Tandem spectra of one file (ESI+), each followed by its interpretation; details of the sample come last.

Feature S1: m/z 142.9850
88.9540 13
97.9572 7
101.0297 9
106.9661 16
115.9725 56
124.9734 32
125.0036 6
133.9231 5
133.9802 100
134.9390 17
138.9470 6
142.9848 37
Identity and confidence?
Reads as inorganic or metal-containing ion. RT 2.2 min.

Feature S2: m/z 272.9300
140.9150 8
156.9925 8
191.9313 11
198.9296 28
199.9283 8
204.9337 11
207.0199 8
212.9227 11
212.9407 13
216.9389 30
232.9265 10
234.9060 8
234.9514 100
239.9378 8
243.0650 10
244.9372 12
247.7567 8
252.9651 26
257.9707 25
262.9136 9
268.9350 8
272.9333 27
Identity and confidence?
Mass differences fit CO to 244.9372, C2H2O3 to 198.9296. RT 2.9 min.

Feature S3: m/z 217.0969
127.0593 7
129.0503 8
136.9323 9
142.0281 8
143.0715 11
144.0818 100 C10H10N+ (C2H3NO2 lost)
145.0873 14
146.0665 8
158.9297 8
173.1145 13
173.9272 8
176.9823 8
182.9366 10
183.9386 9
183.9574 10
189.9502 8
191.9439 13
192.1024 8
193.9536 8
195.0574 8
200.9474 18
215.1230 14
Best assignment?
Likely formula C12H12N2O2 ([M+H]+, ion C12H13N2O2+). RT 3.1 min.

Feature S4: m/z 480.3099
104.1082 63 C5H14NO+
121.1065 15
123.1173 12 C9H15+
125.0016 22 C2H6O4P+
135.1150 12
166.0673 19 C12H8N+
184.0741 100
223.0804 12
283.3423 10
308.2977 16 C20H38NO+ (C3H9O6P lost)
310.2925 10
324.8321 13
339.2894 87 C21H39O3+ (C2H8NO4P lost)
340.2894 29
354.3369 10 C22H44NO2+ (CH3O5P lost)
355.8820 11
367.8499 10
419.2627 20
420.2668 14
427.3364 10
462.2971 30 C23H45NO6P+ (H2O lost)
480.3097 50 C23H47NO7P+ precursor
What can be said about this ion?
Tentative composition C23H47NO7P+. RT 7.0 min.

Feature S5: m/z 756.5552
146.9771 8
184.0748 100
313.2096 5
339.2238 4
359.2421 6
397.3327 9 C24H45O4+
401.2078 4
441.2478 7
504.3466 4 C26H51NO6P+
551.5048 7 C35H67O4+
573.4866 5
578.9267 9
579.4277 18
752.4861 7
752.9729 5
754.5068 5
756.5514 18 C42H79NO8P+ precursor
What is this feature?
Probably PC 34:3, C42H78NO8P, as [M+H]+. RT 10.4 min.

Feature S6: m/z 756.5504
95.0871 3
141.1689 4
146.9803 6
184.0750 100
185.0766 5
367.3234 3
381.3030 6 C23H41O4+
395.3124 4
514.7873 3
552.5094 3
573.4799 4
685.4401 4
686.4527 4
697.4617 3
697.4952 4
700.4752 4
756.5494 22 C42H79NO8P+ precursor
Which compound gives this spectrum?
Likely formula C42H78NO8P ([M+H]+, ion C42H79NO8P+). A better scan would help confirm this. RT 10.7 min.

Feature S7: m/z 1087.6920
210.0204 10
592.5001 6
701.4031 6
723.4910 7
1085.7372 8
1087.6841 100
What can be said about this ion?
Tentative composition C54H100N2NaO18+. This ion alone may not settle the call. RT 11.0 min.

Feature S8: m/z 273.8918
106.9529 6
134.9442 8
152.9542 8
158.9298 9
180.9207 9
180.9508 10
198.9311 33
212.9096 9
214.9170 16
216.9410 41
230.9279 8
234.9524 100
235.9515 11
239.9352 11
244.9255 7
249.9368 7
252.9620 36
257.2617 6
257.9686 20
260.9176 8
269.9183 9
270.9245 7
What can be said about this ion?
Reads as inorganic or metal-containing ion. A better scan would help confirm this. RT 13.5 min.

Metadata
MS platform: maXis
Run details: method: C18 reversed-phase UPLC, maXis Q-TOF, positive ESI; clinical group: chronic periodontitis; time: day 14 (visit 2)
Data set: Periodontitis
